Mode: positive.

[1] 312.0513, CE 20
118.0654 (11) (C8H8N+)
149.0210 (8) (C6H6NaO3+)
180.0882 (13)
186.0197 (70)
211.0039 (13) (C7H8NaO4S+)
232.0662 (17)
253.9807 (9)
284.0571 (20) (C10H15NNaO5S+ (loss of CO))
284.1726 (12)
312.0514 (100) (C11H15NNaO6S+ precursor)
ID: Tentative composition C11H15NNaO6S+. (p = 0.57).

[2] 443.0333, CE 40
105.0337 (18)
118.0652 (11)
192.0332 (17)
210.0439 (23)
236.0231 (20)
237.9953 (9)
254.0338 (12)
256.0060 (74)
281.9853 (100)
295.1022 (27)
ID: Fragments with one fitting formula: 118.0652 C8H8N+. Candidate ion formulas, none certain: C15H15N4O8S2+ 0.34. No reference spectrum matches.

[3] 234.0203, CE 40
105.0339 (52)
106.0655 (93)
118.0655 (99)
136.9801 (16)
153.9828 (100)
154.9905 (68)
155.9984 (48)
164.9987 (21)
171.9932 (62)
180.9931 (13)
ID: Candidate ion formulas, none certain: C8H10Cl2N3O+ 0.11. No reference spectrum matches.

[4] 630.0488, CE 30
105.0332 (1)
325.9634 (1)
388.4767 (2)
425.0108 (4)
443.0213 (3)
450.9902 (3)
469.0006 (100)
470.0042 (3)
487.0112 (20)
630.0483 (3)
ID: Likely inorganic or metal-containing ion. This scan alone may not settle the call. (p = 0.78).

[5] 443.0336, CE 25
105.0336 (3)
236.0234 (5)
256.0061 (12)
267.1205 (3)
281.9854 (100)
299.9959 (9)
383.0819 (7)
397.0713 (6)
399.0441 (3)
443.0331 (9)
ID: Candidate ion formulas, none certain: C12H16N2O14P+ 0.16; C17H12N2NaO11+ 0.13. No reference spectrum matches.

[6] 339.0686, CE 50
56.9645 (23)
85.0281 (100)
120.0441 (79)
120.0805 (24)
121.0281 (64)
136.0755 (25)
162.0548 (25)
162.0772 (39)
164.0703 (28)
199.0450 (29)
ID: Fragments with one fitting formula: 136.0755 C8H10NO+, 120.0805 C8H10N+, 85.0281 C4H5O2+. No confident formula. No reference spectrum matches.

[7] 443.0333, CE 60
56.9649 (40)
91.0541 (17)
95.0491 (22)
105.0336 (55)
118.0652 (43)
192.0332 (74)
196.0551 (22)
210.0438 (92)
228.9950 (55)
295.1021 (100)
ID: Fragments with one fitting formula: 118.0652 C8H8N+, 95.0491 C6H7O+, 91.0541 C7H7+. No confident formula. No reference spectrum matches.

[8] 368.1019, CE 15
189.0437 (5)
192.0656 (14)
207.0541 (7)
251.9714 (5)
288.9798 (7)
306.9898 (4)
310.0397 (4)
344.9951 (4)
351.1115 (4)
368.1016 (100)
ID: Likely calcium adduct ion: CaC16H21N2O4Na+. (p = 0.51).

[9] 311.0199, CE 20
105.0337 (14) (C7H5O+)
118.0652 (5)
206.0138 (4)
206.9980 (10)
224.0245 (29)
231.0629 (100) (C11H12NaO4+ (loss of SO3))
236.0231 (5)
249.0193 (5) (C10H10NaO4S+ (loss of CH2O3))
269.9616 (5)
283.1696 (5)
ID: Tentative composition C11H12NaO7S+. This ion alone may not settle the call. (p = 0.71).

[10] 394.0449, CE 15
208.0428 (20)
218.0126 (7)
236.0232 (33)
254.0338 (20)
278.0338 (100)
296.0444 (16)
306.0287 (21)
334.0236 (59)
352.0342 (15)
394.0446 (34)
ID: Losses from the precursor: C2H2O to 352.0342, C2H4O2 to 334.0236. Candidate ion formulas, none certain: C13H16NO11S+ 0.37. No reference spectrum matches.

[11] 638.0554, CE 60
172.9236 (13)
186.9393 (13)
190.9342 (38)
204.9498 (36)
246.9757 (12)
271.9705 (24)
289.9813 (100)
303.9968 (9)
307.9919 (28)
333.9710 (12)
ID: Likely inorganic or metal-containing ion. (p = 0.80).

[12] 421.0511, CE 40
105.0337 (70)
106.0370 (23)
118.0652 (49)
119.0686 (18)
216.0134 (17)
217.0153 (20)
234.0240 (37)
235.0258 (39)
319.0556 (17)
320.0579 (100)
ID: Fragments with one fitting formula: 118.0652 C8H8N+. No confident formula. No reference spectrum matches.

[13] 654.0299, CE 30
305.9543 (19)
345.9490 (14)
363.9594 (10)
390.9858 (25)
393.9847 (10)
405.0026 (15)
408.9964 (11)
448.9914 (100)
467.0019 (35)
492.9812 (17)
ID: Likely inorganic or metal-containing ion. This scan alone may not settle the call. (p = 0.78).

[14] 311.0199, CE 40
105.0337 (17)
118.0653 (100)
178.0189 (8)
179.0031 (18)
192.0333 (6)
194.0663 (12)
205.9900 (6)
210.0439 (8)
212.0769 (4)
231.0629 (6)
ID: Tentative composition C11H12NaO7S+. This ion alone may not settle the call. Some main peaks are unassigned, so the spectrum may be mixed.

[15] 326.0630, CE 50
86.0061 (28) (C3H4NS+)
113.0170 (28) (C4H5N2S+)
118.0653 (23) (C8H8N+)
125.0058 (22) (C6H5OS+)
128.0279 (22) (C4H6N3S+)
132.0116 (18) (C4H6NO2S+)
139.0326 (100) (C6H7N2S+)
150.9842 (31)
154.0435 (26) (C6H8N3S+)
168.0480 (35) (C8H10NOS+)
ID: Ion C13H16N3O3S2+, likely [M+H]+ of C13H15N3O3S2; structure open. (p = 0.86).

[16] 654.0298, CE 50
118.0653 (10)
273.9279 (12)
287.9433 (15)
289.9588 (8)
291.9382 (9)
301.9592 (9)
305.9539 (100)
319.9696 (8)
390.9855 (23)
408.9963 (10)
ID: Likely inorganic or metal-containing ion. (p = 0.80).

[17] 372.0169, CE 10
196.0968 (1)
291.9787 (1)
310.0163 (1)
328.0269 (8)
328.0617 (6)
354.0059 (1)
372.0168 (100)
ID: Losses from the precursor: H2O to 354.0059, CO2 to 328.0269. No confident formula. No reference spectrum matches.

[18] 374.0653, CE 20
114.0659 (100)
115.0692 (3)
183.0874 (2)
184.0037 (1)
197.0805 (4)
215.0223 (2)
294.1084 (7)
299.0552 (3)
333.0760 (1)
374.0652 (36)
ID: Fragments with one fitting formula: 114.0659 C4H8N3O+. Candidate ion formulas, none certain: C13H16N3O8S+ 0.44. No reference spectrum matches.

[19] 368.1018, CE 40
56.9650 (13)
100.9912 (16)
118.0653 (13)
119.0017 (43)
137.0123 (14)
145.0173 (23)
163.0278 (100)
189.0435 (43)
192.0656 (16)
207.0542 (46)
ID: Fragments with one fitting formula: 118.0653 C8H8N+. No confident formula. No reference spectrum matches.

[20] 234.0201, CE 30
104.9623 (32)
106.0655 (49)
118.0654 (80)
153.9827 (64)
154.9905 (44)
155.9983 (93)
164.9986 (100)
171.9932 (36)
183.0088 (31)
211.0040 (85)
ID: No confident formula. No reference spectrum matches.

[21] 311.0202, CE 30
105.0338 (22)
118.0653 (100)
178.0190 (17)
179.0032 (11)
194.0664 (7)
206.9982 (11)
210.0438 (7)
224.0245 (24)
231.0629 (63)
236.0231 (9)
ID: Tentative composition C11H12NaO7S+. This ion alone may not settle the call. Some main peaks are unassigned, so the spectrum may be mixed.

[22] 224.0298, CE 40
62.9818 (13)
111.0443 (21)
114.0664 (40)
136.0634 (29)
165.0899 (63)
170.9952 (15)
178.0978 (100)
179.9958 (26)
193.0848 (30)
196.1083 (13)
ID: No confident formula. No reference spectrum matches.

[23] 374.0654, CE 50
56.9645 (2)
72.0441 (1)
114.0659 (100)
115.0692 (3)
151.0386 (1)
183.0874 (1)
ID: Fragments with one fitting formula: 114.0659 C4H8N3O+. Candidate ion formulas, none certain: C16H13ClN5O4+ 0.12. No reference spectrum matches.

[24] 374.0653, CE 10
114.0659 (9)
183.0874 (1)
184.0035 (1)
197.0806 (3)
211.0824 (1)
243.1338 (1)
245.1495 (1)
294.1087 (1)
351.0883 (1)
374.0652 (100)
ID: Losses from the precursor: SO3 to 294.1087. Fragments with one fitting formula: 114.0659 C4H8N3O+. Candidate ion formulas, none certain: C13H16N3O8S+ 0.29. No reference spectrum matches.

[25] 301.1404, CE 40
84.0447 (26) (C4H6NO+)
91.0546 (16) (C7H7+)
116.9666 (17)
118.0655 (100) (C8H8N+)
130.0502 (29) (C5H8NO3+)
137.0601 (26) (C8H9O2+)
204.0139 (24)
204.9978 (22)
216.0139 (25)
234.0245 (37)
ID: Ion C13H21N2O6+, likely [M+H]+ of C13H20N2O6; structure open. (p = 0.86).

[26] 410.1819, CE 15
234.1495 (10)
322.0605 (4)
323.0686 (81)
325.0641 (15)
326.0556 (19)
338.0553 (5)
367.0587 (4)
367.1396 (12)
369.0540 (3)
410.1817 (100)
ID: Tentative composition C20H28NO8+. This ion alone may not settle the call.

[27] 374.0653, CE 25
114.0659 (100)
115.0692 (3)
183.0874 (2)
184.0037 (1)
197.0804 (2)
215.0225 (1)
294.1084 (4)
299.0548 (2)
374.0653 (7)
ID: Fragments with one fitting formula: 114.0659 C4H8N3O+. Candidate ion formulas, none certain: C13H16N3O8S+ 0.66; C16H13ClN5O4+ 0.10. The first would be C13H15N3O8S as [M+H]+. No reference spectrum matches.

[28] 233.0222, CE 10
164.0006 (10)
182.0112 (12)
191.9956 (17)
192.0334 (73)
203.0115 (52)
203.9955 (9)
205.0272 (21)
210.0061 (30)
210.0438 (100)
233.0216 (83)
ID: Losses from the precursor: CO to 205.0272, CH2O to 203.0115. No confident formula. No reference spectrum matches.

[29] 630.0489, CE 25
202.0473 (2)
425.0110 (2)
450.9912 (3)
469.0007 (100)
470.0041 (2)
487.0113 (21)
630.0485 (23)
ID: Likely inorganic or metal-containing ion. This scan alone may not settle the call. (p = 0.78).

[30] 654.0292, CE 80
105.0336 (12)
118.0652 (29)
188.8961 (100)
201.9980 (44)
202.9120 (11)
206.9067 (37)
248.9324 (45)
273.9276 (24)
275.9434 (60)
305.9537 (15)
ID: Likely inorganic or metal-containing ion. (p = 0.65).

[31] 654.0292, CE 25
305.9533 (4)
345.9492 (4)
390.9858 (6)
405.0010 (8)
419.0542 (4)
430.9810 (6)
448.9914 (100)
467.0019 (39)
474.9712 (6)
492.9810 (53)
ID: Likely inorganic or metal-containing ion. This scan alone may not settle the call. (p = 0.78).

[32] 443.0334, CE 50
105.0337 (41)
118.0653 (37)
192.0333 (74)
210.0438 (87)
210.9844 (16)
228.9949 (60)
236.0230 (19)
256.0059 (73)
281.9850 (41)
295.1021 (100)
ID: Fragments with one fitting formula: 118.0653 C8H8N+. No confident formula. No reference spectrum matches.

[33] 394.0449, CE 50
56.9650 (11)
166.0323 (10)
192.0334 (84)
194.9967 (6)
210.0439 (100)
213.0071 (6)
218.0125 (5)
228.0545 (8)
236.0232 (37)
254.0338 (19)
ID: No confident formula. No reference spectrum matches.

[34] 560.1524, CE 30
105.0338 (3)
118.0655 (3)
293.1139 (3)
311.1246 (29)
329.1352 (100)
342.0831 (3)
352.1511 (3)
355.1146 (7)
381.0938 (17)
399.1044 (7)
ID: Candidate ion formulas, none certain: C25H26N3O12+ 0.10. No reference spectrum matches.

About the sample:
Source given for the study: Homo sapiens
Study: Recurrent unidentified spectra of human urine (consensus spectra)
